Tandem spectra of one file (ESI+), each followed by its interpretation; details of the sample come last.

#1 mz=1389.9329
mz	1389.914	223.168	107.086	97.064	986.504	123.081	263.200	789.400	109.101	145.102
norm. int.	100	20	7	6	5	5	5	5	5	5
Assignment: Ion formula probably C78H133O20+. A better scan would help confirm this. tR 20.6 min.

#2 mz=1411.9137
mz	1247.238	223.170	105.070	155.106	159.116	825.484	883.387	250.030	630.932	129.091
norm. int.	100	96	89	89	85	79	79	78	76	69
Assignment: Ion formula probably C78H132NaO20+. A better scan would help confirm this. tR 20.6 min.

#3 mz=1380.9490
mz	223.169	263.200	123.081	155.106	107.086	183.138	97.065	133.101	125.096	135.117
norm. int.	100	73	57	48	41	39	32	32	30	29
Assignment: Ion formula probably C76H134NO20+. (p = 0.78). tR 20.6 min.
Peak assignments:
m/z 183.138 C11H19O2+
m/z 155.106 C9H15O2+
m/z 135.117 C10H15+
m/z 133.101 C10H13+
m/z 125.096 C8H13O+
m/z 107.086 C8H11+
m/z 97.065 C6H9O+

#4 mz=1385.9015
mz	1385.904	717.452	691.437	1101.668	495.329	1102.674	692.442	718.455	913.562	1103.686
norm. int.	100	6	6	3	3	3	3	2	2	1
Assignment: Ion C76H130NaO20+, likely [M+Na]+ of C76H130O20; structure open. tR 20.6 min.

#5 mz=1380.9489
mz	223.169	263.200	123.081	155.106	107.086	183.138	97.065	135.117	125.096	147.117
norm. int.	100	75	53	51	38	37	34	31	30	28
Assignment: Ion formula probably C76H134NO20+. (p = 0.78). tR 20.6 min.
Peak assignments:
m/z 183.138 C11H19O2+
m/z 155.106 C9H15O2+
m/z 147.117 C11H15+
m/z 135.117 C10H15+
m/z 125.096 C8H13O+
m/z 107.086 C8H11+
m/z 97.065 C6H9O+

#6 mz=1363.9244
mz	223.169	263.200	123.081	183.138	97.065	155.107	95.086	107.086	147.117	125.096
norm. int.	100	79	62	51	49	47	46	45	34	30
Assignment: Ion formula probably C76H131O20+. (p = 0.75). tR 20.6 min.
Peak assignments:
m/z 155.107 C9H15O2+
m/z 147.117 C11H15+
m/z 125.096 C8H13O+
m/z 107.086 C8H11+
m/z 97.065 C6H9O+
m/z 95.086 C7H11+

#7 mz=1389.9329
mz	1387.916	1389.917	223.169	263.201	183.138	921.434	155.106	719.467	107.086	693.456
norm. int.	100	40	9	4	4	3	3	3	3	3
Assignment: Ion formula probably C78H133O20+. A better scan would help confirm this. tR 20.6 min.

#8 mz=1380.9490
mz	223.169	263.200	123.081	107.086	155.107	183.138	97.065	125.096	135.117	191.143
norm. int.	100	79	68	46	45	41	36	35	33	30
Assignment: Ion formula probably C76H134NO20+. (p = 0.78). tR 20.5 min.
Peak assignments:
m/z 191.143 C13H19O+
m/z 183.138 C11H19O2+
m/z 155.107 C9H15O2+
m/z 135.117 C10H15+
m/z 125.096 C8H13O+
m/z 107.086 C8H11+
m/z 97.065 C6H9O+

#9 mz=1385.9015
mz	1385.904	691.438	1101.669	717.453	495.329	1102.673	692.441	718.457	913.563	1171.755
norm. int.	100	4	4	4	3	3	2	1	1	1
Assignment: Ion C76H130NaO20+, likely [M+Na]+ of C76H130O20; structure open. tR 20.6 min.

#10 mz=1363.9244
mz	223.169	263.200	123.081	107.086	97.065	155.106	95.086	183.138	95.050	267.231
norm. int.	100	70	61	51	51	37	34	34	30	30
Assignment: Ion formula probably C76H131O20+. (p = 0.75). tR 20.6 min.
Peak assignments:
m/z 155.106 C9H15O2+
m/z 107.086 C8H11+
m/z 97.065 C6H9O+
m/z 95.086 C7H11+
m/z 95.050 C6H7O+

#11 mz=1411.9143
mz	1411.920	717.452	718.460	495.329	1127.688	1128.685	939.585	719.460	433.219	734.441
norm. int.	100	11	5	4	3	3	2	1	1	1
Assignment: Ion formula probably C78H132NaO20+. tR 20.6 min.

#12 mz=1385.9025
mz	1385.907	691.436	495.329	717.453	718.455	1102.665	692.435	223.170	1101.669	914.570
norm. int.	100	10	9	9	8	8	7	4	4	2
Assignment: Ion C76H130NaO20+, likely [M+Na]+ of C76H130O20; structure open. tR 20.5 min.

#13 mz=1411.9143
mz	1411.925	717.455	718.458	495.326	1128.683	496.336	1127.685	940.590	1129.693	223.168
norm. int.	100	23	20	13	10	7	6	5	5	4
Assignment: Ion formula probably C78H132NaO20+. (p = 0.72). tR 20.5 min.
Peak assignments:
m/z 1411.925 C78H132NaO20+ (precursor)
m/z 1127.685 C61H100NaO17+
m/z 496.336 C35H44O2+•

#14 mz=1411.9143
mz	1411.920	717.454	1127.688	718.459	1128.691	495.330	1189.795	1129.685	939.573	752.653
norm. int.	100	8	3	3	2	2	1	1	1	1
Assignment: Ion formula probably C78H132NaO20+. tR 20.6 min.

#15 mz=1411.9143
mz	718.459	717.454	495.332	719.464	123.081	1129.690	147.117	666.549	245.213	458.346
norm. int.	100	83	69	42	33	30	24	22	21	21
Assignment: Ion formula probably C78H132NaO20+. A better scan would help confirm this. Some main peaks are unassigned, so the spectrum may be mixed. tR 20.5 min.

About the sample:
Source: Theonella swinhoei
Mass spectrometer: Q Exactive
Preparation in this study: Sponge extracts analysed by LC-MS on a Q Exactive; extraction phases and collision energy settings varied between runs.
Study: Theonella swinhoei (white chemotype)
Accession: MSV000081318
